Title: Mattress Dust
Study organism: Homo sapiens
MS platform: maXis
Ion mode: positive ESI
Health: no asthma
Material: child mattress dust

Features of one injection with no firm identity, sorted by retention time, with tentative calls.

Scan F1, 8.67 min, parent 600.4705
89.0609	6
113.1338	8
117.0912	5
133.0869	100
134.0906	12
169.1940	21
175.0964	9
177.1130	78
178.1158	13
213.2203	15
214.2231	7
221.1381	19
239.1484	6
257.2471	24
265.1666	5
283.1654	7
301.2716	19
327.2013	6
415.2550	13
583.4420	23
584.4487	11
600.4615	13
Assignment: Precursor loses NH3 to 583.4420. [M+NH4]+ of C30H62O10; a weak lead is Polidocanol, CCCCCCCCCCCCOCCOCCOCCOCCOCCOCCOCCOCCOCCO or something close to it. Class: Organooxygen compounds. (p = 0.58).
Candidates for C30H62O10 [M+NH4]+, with the chance of each: Polidocanol, CCCCCCCCCCCCOCCOCCOCCOCCOCCOCCOCCOCCOCCO, p=0.58; something else, p=0.42

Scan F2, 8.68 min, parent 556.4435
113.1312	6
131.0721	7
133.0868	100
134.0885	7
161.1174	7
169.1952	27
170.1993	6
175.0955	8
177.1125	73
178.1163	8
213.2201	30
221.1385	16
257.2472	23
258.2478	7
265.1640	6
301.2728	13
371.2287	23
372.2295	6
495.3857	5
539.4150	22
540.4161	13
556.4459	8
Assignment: Precursor loses NH3 to 539.4150. [M+NH4]+ of C28H58O9; a weak lead is Octaethylene glycol monododecyl ether, CCCCCCCCCCCCOCCOCCOCCOCCOCCOCCOCCOCCO or something close to it. Class: Organooxygen compounds. (p = 0.60).
Candidates for C28H58O9 [M+NH4]+, with the chance of each: Octaethylene glycol monododecyl ether, CCCCCCCCCCCCOCCOCCOCCOCCOCCOCCOCCOCCO, p=0.60; something else, p=0.40

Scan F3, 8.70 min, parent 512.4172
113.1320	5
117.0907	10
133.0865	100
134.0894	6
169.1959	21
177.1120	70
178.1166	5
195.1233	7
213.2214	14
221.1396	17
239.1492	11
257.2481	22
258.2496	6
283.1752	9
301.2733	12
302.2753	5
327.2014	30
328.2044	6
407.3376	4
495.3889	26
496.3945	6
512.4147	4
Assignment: Precursor loses NH3 to 495.3889. [M+NH4]+ of C26H54O8; a weak lead is Dodecylheptaglycol, CCCCCCCCCCCCOCCOCCOCCOCCOCCOCCOCCO or something close to it. Class: Organooxygen compounds. (p = 0.64).
Candidates for C26H54O8 [M+NH4]+, with the chance of each: Dodecylheptaglycol, CCCCCCCCCCCCOCCOCCOCCOCCOCCOCCOCCO, p=0.64; something else, p=0.36

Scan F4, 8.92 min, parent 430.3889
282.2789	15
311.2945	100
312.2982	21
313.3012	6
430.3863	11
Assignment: [M]+ of C25H52NO4; a weak lead is bis(2-hydroxyethyl)-methyl-(2-octadecanoyloxyethyl)azanium, CCCCCCCCCCCCCCCCCC(=O)OCC[N+](C)(CCO)CCO or something close to it. (p = 0.61).
Candidates, with the chance of each: bis(2-hydroxyethyl)-methyl-(2-octadecanoyloxyethyl)azanium, CCCCCCCCCCCCCCCCCC(=O)OCC[N+](C)(CCO)CCO as [M]+, p=0.61; 2-(2-prop-2-enoxyethoxy)ethyl octadecanoate, C=CCOCCOCCOC(=O)CCCCCCCCCCCCCCCCC as [M+NH4]+, p=0.04; 2-[2-[2-(methylamino)ethoxy]ethoxy]ethyl octadecanoate, CCCCCCCCCCCCCCCCCC(=O)OCCOCCOCCNC as [M+H]+, p=0.03; something else, p=0.32

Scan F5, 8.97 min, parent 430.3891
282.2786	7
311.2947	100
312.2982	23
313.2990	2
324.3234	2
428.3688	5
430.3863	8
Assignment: [M]+ of C25H52NO4; a weak lead is bis(2-hydroxyethyl)-methyl-(2-octadecanoyloxyethyl)azanium, CCCCCCCCCCCCCCCCCC(=O)OCC[N+](C)(CCO)CCO or something close to it. (p = 0.62).
Candidates, with the chance of each: bis(2-hydroxyethyl)-methyl-(2-octadecanoyloxyethyl)azanium, CCCCCCCCCCCCCCCCCC(=O)OCC[N+](C)(CCO)CCO as [M]+, p=0.62; 2-(2-prop-2-enoxyethoxy)ethyl octadecanoate, C=CCOCCOCCOC(=O)CCCCCCCCCCCCCCCCC as [M+NH4]+, p=0.04; 2-[2-[2-(methylamino)ethoxy]ethoxy]ethyl octadecanoate, CCCCCCCCCCCCCCCCCC(=O)OCCOCCOCCNC as [M+H]+, p=0.03; something else, p=0.31

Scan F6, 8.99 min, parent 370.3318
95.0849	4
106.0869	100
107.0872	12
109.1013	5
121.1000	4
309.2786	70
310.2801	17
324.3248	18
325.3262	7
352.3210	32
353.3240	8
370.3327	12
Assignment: Precursor loses H2O to 352.3210, CH2O2 to 324.3248. Likely the lipid FA 18:1 amide of diethanolamine (C22H43NO3, [M+H]+). (p = 0.71)

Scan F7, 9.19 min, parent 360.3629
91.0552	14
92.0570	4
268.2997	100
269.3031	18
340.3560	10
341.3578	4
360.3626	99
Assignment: [M]+ of C25H46N; probably Cetalkonium, CCCCCCCCCCCCCCCC[N+](C)(C)Cc1ccccc1 or a near isomer. (p = 0.83).
Candidates for C25H46N [M]+, with the chance of each: Cetalkonium, CCCCCCCCCCCCCCCC[N+](C)(C)Cc1ccccc1, p=0.83; something else, p=0.17

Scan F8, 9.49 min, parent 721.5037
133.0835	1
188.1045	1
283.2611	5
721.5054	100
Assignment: C36H74NaO12+; most likely C36H74O12 as [M+Na]+. No structure assigned. Another ion of the same compound would help confirm this. (p = 0.82)

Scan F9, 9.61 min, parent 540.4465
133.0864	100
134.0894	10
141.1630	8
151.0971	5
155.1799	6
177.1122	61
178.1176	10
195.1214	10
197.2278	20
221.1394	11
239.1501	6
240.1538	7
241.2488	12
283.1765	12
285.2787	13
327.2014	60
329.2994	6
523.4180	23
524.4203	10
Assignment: Precursor loses NH3 to 523.4180. C28H62NO8+; most likely C28H58O8 as [M+NH4]+. No structure assigned. Class: Organooxygen compounds. This scan alone may not settle the call. (p = 0.85).
Candidates for C28H58O8 [M+NH4]+, with the chance of each: CCCCCCCCCCCCCCOCCOCCOCCOCCOCCOCCOCCO, p=0.36; something else, p=0.64

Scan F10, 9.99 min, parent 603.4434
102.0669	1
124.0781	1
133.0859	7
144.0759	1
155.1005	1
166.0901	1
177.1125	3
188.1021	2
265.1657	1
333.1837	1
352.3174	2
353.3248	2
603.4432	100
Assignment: C31H64NaO9+; most likely C31H64O9 as [M+Na]+. No structure assigned. This scan alone may not settle the call. (p = 0.77).
Candidates for C31H64O9 [M+Na]+, with the chance of each: CCCCCCCCCCCCCOCCOCCOCCOCCOCCOCCOCCOCCOCC, p=0.12; CCCCCCCCCCCCCCCOCCOCCOCCOCCOCCOCCOCCOCCO, p=0.04; CCCCCCCCCCCCOCC(C)OCC(C)OCC(C)OCCOCCOCCOCCOCCO, p=0.03; something else, p=0.81

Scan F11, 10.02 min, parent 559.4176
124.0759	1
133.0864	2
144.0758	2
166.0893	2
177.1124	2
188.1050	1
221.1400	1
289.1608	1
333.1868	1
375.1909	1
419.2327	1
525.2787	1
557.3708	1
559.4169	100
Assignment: C29H60NaO8+; most likely C29H60O8 as [M+Na]+. No structure assigned. Class: Organooxygen compounds. (p = 0.70).
Candidates for C29H60O8 [M+Na]+, with the chance of each: CCCCCCCCCCCCCOCCOCCOCCOCCOCCOCCOCCOCC, p=0.36; CCCCCCCCCCCCCCCOCCOCCOCCOCCOCCOCCOCCO, p=0.15; CCCCCCCCCCCCOCCOCCOCCOCCOCCCCCOCCOCCO, p=0.04; something else, p=0.45

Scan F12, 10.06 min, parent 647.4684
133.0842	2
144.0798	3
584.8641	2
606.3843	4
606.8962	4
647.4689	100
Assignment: Tentative composition C33H68NaO10+. This scan alone may not settle the call.

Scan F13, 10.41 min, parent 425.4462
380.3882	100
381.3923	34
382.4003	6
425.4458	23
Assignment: Precursor loses C2H7N to 380.3882. [M+H]+ of C27H56N2O; a weak lead is N-[3-(dimethylamino)propyl]docosanamide, CCCCCCCCCCCCCCCCCCCCCC(=O)NCCCN(C)C or something close to it. Class: Fatty Acyls. (p = 0.62).
Candidates for C27H56N2O [M+H]+, with the chance of each: N-[3-(dimethylamino)propyl]docosanamide, CCCCCCCCCCCCCCCCCCCCCC(=O)NCCCN(C)C, p=0.62; something else, p=0.38

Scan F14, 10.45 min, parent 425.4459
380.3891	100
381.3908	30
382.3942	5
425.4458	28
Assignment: Precursor loses C2H7N to 380.3891. [M+H]+ of C27H56N2O; a weak lead is N-[3-(dimethylamino)propyl]docosanamide, CCCCCCCCCCCCCCCCCCCCCC(=O)NCCCN(C)C or something close to it. Class: Fatty Acyls. (p = 0.62).
Candidates for C27H56N2O [M+H]+, with the chance of each: N-[3-(dimethylamino)propyl]docosanamide, CCCCCCCCCCCCCCCCCCCCCC(=O)NCCCN(C)C, p=0.62; something else, p=0.38

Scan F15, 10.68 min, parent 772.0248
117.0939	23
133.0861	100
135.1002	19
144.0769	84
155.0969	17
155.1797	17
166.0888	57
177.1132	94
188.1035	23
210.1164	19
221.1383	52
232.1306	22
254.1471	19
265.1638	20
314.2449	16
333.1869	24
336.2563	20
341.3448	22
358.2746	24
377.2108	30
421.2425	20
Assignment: Fragments with one fitting formula: 155.1797 C11H23+, 135.1002 C6H15O3+.

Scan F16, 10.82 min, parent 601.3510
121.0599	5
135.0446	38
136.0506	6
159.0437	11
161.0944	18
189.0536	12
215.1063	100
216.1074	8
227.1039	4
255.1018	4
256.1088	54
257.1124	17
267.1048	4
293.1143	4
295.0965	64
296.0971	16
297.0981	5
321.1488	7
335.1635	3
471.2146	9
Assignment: Tentative formulas, best first: C31H54O9P+, score 0.23.

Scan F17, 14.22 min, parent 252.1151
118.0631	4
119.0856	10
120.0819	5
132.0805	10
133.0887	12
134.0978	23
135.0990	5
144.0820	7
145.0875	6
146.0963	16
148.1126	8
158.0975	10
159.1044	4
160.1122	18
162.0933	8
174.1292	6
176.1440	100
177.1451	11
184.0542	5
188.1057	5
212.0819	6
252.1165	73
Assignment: Tentative formulas, best first: C14H19ClNO+, score 0.44.

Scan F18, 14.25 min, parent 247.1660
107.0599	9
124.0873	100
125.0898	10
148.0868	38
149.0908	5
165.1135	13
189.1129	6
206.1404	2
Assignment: Tentative composition C12H19N6+. (p = 0.74)

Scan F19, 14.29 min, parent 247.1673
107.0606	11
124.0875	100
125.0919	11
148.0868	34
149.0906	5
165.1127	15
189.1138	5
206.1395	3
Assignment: Tentative composition C12H19N6+. (p = 0.74)
